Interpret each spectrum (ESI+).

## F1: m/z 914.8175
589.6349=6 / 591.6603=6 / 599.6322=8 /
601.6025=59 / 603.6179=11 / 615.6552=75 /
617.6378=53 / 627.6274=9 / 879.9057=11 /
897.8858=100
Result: Ion formula probably C58H108NO6+. It comes off at 1682 s.

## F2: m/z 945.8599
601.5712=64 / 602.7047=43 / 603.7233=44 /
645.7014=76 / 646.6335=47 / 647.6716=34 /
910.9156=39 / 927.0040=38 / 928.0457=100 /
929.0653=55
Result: Ion formula probably C59H113N2O6+. Another ion of the same compound would help confirm this. It comes off at 1725 s.

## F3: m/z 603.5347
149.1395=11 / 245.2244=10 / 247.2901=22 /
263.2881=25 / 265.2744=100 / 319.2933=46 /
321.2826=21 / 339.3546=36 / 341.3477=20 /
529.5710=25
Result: Ion formula probably C39H71O4+. A better scan would help confirm this. It comes off at 1698 s.

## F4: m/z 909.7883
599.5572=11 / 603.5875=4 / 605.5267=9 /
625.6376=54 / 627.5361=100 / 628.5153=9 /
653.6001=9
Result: Ion C57H106NaO6+, likely [M+Na]+ of C57H106O6; structure open. Class: Glycerolipids. A better scan would help confirm this. It comes off at 1723 s.

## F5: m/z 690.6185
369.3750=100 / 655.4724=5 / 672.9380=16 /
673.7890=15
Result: Probably CE 20:4, C47H76O2, as [M+NH4]+. A better scan would help confirm this. It comes off at 1694 s.

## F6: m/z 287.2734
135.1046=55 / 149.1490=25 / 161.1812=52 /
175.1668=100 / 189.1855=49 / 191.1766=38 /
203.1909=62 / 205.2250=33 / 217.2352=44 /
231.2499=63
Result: Ion formula C21H35+; adduct and structure open. A better scan would help confirm this. Much of the strong signal is not assigned to this ion. It comes off at 1716 s.

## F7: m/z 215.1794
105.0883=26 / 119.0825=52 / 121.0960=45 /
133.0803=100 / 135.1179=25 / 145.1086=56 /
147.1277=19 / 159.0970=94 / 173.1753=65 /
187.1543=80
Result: Fragments with one fitting formula: 135.1179 C10H15+. It comes off at 1717 s.

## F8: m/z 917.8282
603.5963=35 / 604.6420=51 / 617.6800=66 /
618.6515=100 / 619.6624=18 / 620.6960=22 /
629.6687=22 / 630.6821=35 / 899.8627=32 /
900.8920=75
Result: Ion formula probably C57H109N2O6+. Another ion of the same compound would help confirm this. It comes off at 1700 s.

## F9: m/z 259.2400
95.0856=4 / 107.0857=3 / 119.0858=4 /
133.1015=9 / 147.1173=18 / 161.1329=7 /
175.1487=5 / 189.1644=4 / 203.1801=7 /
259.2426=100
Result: Fragments with one fitting formula: 95.0856 C7H11+. It comes off at 1717 s.

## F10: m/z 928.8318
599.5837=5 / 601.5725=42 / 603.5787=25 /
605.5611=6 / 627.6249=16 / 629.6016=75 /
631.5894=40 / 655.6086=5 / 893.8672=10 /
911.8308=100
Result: Ion formula C59H110NO6+; adduct and structure open. A better scan would help confirm this. It comes off at 1698 s.

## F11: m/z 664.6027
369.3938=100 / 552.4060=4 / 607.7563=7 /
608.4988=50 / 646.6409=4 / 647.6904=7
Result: Ion formula probably C45H78NO2+. A better scan would help confirm this. It comes off at 1682 s.

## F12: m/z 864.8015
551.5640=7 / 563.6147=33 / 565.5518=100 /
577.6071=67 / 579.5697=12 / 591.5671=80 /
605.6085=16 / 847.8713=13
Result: Ion formula C54H106NO6+; adduct and structure open. A better scan would help confirm this. It comes off at 1710 s.

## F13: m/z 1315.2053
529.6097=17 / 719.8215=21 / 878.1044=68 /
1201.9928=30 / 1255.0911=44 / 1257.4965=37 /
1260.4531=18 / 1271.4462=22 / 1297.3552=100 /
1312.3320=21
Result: Ion formula C90H156NO4+; adduct and structure open. Another ion of the same compound would help confirm this. It comes off at 1714 s.

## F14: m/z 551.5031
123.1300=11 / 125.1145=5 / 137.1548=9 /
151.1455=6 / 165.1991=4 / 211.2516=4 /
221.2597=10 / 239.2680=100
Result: Ion formula C35H67O4+; adduct and structure open. A better scan would help confirm this. It comes off at 1691 s.

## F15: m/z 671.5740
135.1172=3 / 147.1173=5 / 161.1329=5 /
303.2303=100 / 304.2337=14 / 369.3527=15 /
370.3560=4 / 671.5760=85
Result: A weak lead: CE 18:2, C45H76O2, [M+Na]+. It comes off at 1719 s.

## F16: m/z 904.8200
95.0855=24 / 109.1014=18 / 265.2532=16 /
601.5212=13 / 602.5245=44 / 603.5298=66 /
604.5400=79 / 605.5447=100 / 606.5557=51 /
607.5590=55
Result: Ion formula probably C57H108NO6+. What was isolated is the M+2 isotope of that ion. It comes off at 1699 s.

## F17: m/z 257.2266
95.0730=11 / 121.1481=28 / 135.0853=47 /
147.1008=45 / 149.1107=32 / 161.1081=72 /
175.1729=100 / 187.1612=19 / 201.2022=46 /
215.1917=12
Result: Ion formula C19H29+; adduct and structure open. A better scan would help confirm this. Much of the strong signal is not assigned to this ion. It comes off at 1715 s.

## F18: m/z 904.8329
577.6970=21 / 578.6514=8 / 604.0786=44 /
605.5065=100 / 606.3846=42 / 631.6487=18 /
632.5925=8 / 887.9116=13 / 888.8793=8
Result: Ion formula probably C57H110NO6+. It comes off at 1721 s.

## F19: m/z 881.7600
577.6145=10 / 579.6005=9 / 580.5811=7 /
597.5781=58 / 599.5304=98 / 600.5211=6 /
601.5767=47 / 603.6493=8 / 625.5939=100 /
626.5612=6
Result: Ion formula probably C57H101O6+. It comes off at 1700 s.

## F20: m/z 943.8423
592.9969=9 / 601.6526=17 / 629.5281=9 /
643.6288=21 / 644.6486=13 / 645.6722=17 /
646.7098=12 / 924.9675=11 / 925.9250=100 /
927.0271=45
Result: Ion formula probably C59H111N2O6+. Another ion of the same compound would help confirm this. It comes off at 1698 s.

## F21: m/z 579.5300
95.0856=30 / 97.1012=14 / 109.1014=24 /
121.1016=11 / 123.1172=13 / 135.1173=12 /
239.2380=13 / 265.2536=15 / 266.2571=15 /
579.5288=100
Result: Fragments with one fitting formula: 135.1173 C10H15+, 123.1172 C9H15+, 109.1014 C8H13+, 97.1012 C7H13+, 95.0856 C7H11+. It comes off at 1692 s.

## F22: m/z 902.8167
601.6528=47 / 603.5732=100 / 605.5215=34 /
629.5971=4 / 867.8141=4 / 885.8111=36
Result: Ion formula probably C57H108NO6+. It comes off at 1696 s.

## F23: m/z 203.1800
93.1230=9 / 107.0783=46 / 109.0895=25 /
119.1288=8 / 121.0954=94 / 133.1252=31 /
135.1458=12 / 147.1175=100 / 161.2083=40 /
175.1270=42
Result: Losses from the precursor: C4H8 to 147.1175. Ion formula probably C15H23+. Much of the strong signal is not assigned to this ion. It comes off at 1717 s.

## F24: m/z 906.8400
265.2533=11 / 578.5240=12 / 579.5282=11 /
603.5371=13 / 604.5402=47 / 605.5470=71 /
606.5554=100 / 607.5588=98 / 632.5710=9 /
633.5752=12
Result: Ion formula probably C57H110NO6+. What was isolated is the M+2 isotope of that ion. It comes off at 1723 s.

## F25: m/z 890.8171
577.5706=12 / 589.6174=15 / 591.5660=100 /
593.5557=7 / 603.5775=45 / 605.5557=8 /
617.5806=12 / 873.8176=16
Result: Ion formula probably C56H108NO6+. It comes off at 1710 s.

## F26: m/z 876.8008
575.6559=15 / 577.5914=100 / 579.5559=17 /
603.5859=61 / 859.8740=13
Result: Ion formula probably C55H106NO6+. A better scan would help confirm this. It comes off at 1696 s.

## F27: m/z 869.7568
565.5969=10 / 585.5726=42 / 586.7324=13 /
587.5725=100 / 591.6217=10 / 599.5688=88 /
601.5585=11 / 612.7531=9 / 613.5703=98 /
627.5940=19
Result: Ion formula C54H102NaO6+; adduct and structure open. A better scan would help confirm this. It comes off at 1709 s.

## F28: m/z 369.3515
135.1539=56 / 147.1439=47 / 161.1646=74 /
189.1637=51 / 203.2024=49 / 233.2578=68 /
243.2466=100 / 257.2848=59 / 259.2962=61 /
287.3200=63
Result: Ion formula C27H45+; adduct and structure open. A better scan would help confirm this. Much of the strong signal is not assigned to this ion. It comes off at 1721 s.

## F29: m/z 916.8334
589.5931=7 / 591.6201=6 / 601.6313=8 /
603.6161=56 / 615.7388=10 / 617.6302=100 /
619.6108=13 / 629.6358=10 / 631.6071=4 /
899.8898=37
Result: Ion formula probably C58H110NO6+. It comes off at 1708 s.

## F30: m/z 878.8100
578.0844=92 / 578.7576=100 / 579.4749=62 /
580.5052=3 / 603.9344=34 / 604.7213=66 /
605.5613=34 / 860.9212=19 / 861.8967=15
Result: Ion formula probably C55H106NO6+. What was isolated is the M+2 isotope of that ion. It comes off at 1688 s.

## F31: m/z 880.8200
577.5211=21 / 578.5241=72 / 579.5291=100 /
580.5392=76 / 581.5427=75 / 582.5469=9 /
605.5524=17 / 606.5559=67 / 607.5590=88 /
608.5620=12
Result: Ion formula probably C55H108NO6+. What was isolated is the M+2 isotope of that ion. It comes off at 1723 s.

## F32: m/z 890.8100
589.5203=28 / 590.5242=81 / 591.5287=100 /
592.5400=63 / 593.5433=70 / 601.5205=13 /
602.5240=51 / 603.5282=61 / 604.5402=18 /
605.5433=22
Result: Ion formula C56H106NO6+; adduct and structure open. What was isolated is the M+2 isotope of that ion. It comes off at 1679 s.

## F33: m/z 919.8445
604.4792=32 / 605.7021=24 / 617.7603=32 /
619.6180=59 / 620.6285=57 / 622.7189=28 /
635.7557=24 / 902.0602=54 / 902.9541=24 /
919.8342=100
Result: Ion formula probably C57H111N2O6+. Another ion of the same compound would help confirm this. It comes off at 1727 s.

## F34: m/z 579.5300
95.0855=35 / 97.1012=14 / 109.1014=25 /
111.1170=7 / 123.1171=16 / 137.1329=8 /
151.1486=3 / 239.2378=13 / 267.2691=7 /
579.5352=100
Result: Fragments with one fitting formula: 137.1329 C10H17+, 123.1171 C9H15+, 109.1014 C8H13+, 97.1012 C7H13+, 95.0855 C7H11+. It comes off at 1726 s.

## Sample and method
Organism or sample type: Homo sapiens
Acquired on: LTQ Velos ETD
Material: blood plasma
Method: LC-MS/MS lipidomics, positive mode
Dataset: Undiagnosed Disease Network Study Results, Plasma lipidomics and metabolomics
